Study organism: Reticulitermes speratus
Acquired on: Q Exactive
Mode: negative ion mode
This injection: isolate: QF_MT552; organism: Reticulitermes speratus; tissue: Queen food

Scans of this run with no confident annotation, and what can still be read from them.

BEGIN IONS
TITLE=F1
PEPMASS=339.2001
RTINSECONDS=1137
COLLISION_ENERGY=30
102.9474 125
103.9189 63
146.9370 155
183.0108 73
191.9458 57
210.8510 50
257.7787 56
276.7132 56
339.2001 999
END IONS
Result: Best ion formula, uncertain: C19H31O3S-.

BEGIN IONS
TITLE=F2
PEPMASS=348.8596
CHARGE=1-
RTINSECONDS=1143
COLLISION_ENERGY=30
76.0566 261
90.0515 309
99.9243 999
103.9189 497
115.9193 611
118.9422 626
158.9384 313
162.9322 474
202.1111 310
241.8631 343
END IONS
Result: Likely inorganic or metal-containing ion.

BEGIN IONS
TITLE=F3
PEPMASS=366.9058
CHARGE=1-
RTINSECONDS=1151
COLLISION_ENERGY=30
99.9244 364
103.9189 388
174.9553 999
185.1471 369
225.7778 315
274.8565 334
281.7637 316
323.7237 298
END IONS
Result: Likely inorganic or metal-containing ion.
